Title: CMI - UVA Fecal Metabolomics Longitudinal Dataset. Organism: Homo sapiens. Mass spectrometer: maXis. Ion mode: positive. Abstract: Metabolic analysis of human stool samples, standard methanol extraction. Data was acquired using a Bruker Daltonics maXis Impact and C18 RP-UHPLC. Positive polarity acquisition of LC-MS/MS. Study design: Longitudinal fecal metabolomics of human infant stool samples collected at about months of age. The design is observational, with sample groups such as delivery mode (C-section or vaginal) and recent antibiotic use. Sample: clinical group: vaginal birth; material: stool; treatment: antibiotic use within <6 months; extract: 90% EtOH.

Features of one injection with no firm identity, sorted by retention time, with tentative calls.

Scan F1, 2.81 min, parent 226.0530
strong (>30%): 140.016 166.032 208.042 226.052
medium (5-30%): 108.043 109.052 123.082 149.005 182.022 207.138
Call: Losses from the precursor: H2O to 208.042, C2H4O2 to 166.032. Tentative composition C10H12NO3S+. The call may need more than this one scan. Estimated probability 0.84.

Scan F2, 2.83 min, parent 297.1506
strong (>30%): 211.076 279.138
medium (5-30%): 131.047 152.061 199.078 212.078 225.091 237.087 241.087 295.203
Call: Losses from the precursor: C4H8 to 241.087.

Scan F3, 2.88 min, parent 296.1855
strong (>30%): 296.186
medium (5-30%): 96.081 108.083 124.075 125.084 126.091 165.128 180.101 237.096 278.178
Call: Assigned ions: 126.091 C7H12NO+, 124.075 C7H10NO+, 96.081 C6H10N+. Likely formula C16H25NO4 ([M+H]+, ion C16H26NO4+). Estimated probability 0.72.

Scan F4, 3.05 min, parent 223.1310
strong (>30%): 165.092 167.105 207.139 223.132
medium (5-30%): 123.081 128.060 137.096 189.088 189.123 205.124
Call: Fragments with one fitting formula: 137.096 C9H13O+.

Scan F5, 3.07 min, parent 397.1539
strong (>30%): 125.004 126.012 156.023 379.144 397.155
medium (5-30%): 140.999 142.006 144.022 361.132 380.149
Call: Formula candidates: C17H25N4O5S+ 0.21.

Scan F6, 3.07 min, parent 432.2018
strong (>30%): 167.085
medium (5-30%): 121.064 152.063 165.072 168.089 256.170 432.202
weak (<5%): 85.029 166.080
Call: Losses from the precursor: C6H8O6 to 256.170. Fragments with one fitting formula: 121.064 C8H9O+. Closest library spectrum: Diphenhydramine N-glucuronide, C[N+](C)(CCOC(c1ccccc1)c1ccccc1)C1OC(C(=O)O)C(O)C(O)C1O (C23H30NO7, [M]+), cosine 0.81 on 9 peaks; too weak to name it.

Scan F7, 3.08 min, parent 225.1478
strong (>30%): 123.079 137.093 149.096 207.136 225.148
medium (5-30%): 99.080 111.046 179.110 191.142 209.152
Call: Losses from the precursor: H2O to 207.136. Composition C13H21O3+; not identified further. This scan alone may not settle the call.

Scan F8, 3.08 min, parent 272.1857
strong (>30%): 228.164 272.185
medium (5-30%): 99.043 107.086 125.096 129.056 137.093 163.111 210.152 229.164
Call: Tentative composition C14H26NO4+. This scan alone may not settle the call.

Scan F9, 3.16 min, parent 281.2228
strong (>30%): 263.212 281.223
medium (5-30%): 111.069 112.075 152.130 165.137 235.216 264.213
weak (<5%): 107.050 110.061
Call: Losses from the precursor: H2O to 263.212, CH2O2 to 235.216. Likely formula C16H28N2O2 ([M+H]+, ion C16H29N2O2+). This scan alone may not settle the call. Estimated probability 0.87.

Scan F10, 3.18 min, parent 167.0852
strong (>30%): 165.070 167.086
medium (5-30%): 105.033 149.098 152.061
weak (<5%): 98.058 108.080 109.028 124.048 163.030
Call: Tentative composition C13H11+.

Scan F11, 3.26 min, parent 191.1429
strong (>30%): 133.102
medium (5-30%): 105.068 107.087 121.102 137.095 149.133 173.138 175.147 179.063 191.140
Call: Losses from the precursor: C2H2O to 149.133. Peaks explained: 149.133 C11H17+, 133.102 C10H13+, 121.102 C9H13+. Tentative composition C13H19O+. Estimated probability 0.59.
Chance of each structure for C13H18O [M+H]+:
4-(2,4,4-trimethylcyclohexa-1,5-dien-1-yl)but-3-en-2-one, CC(=O)C=CC1=C(C)CC(C)(C)C=C1, p=14%
4-(2,3,4-trimethylcyclohexa-1,3-dien-1-yl)but-3-en-2-one, CC(=O)C=CC1=C(C)C(C)=C(C)CC1, p=4%
4-(5-methylcyclohepta-1,3,6-trien-1-yl)pentan-2-one, CC(=O)CC(C)C1=CC=CC(C)C=C1, p=4%
something else, p=78%

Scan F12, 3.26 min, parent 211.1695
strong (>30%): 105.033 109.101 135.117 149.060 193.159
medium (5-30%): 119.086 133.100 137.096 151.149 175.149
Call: Losses from the precursor: H2O to 193.159, 2 H2O to 175.149, C2H4O2 to 151.149. Assigned ions: 193.159 C13H21O+, 175.149 C13H19+, 135.117 C10H15+, 109.101 C8H13+. Likely formula C13H22O2 ([M+H]+, ion C13H23O2+). Estimated probability 0.96.

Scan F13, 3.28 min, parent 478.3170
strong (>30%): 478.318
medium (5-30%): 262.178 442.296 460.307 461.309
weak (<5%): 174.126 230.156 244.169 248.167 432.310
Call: Losses from the precursor: 2 H2O to 442.296, CH2O2 to 432.310. Composition C27H44NO6+; not identified further. This scan alone may not settle the call.

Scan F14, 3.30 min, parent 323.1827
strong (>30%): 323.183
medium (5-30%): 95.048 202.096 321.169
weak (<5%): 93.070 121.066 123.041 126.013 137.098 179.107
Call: Fragments with one fitting formula: 93.070 C7H9+.

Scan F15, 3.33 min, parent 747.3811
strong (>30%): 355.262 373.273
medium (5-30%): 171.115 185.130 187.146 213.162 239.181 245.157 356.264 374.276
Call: Likely formula C36H58O16 ([M+H]+, ion C36H59O16+). This scan alone may not settle the call. Estimated probability 0.83.

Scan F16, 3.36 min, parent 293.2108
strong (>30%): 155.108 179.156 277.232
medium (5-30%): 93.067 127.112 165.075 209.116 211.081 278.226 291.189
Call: Peaks explained: 209.116 C12H17O3+, 127.112 C8H15O+. Tentative composition C18H29O3+. Some main peaks are unassigned, so the spectrum may be mixed.

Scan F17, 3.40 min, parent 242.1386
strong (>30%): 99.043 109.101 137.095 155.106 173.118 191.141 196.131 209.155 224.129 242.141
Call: Composition C12H20NO4+; not identified further. This scan alone may not settle the call.

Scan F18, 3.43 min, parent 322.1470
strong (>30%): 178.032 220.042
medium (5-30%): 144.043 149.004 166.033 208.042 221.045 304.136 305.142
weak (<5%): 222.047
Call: Losses from the precursor: H2O to 304.136. Fragment formulas: 304.136 C17H22NO2S+, 220.042 C11H10NO2S+, 178.032 C9H8NOS+. Tentative composition C17H24NO3S+. Estimated probability 0.51.

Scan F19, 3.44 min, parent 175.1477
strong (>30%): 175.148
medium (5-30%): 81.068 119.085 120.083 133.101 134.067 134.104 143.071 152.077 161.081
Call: Losses from the precursor: C3H6 to 133.101, C4H8 to 119.085. Tentative composition C13H19+. This scan alone may not settle the call.

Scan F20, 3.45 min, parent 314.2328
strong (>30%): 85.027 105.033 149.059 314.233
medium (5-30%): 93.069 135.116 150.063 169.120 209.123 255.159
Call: Losses from the precursor: C3H9N to 255.159. Composition C17H32NO4+; not identified further. Likely class: Fatty Acyls. This scan alone may not settle the call. Estimated probability 0.97.

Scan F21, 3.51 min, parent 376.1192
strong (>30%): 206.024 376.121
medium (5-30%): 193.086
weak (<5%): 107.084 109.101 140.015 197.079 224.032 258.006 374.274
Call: Fragments with one fitting formula: 109.101 C8H13+.

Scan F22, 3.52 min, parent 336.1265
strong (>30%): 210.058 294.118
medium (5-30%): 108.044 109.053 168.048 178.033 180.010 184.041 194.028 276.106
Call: Fragments with one fitting formula: 108.044 C6H6NO+.

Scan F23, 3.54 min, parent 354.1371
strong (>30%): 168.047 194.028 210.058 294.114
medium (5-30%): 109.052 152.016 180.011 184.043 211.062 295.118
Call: No annotation.

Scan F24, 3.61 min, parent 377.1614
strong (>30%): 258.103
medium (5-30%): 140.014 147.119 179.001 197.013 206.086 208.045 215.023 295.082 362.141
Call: No annotation.

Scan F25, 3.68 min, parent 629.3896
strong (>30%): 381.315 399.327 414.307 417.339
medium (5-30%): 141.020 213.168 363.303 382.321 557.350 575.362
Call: Tentative composition C33H57O11+. The call may need more than this one scan.

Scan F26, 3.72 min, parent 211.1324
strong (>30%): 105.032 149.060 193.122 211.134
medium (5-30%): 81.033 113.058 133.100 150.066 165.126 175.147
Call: Losses from the precursor: H2O to 193.122, CH2O2 to 165.126. Main product ions: 193.122 C12H17O2+, 149.060 C9H9O2+, 133.100 C10H13+, 81.033 C5H5O+. Tentative composition C12H19O3+. Estimated probability 0.77.

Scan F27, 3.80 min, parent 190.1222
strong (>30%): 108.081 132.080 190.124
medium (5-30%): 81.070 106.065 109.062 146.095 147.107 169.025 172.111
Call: Losses from the precursor: H2O to 172.111. Fragments with one fitting formula: 108.081 C7H10N+, 106.065 C7H8N+, 81.070 C6H9+.

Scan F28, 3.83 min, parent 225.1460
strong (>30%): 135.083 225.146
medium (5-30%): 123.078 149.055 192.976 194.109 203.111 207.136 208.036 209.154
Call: Losses from the precursor: H2O to 207.136.

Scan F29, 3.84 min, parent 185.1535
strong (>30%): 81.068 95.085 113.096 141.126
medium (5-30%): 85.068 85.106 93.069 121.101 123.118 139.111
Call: Losses from the precursor: C2H6O to 139.111. Likely formula C11H20O2 ([M+H]+, ion C11H21O2+). This scan alone may not settle the call. Estimated probability 0.73.
Chance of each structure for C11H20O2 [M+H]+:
Ethyl 3-cyclohexylpropanoate, CCOC(=O)CCC1CCCCC1, p=9%
2,3,6-trimethyl-1,4-dioxaspiro[4.5]decane, CC1OC2(CCCCC2C)OC1C, p=5%
5-oxoundecanal, CCCCCCC(=O)CCCC=O, p=4%
something else, p=82%

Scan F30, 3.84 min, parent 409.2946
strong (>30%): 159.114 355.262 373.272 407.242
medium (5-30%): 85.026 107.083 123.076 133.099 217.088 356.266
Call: Losses from the precursor: 2 H2O to 373.272, 3 H2O to 355.262. Assigned ions: 373.272 C24H37O3+, 355.262 C24H35O2+. Composition C24H41O5+; not identified further.

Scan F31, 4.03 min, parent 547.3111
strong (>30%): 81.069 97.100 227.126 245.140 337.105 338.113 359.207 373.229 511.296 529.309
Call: No annotation.

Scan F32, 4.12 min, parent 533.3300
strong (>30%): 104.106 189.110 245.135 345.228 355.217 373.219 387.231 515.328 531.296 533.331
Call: Not annotated.

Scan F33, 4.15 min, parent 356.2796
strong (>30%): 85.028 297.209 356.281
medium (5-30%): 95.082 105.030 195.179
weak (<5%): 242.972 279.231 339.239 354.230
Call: Fragments with one fitting formula: 85.028 C4H5O2+.

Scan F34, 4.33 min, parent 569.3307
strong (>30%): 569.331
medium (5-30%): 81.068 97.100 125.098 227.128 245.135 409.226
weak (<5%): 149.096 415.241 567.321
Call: Composition C28H50NaO10+; not identified further. Another ion of the same compound would help confirm this.
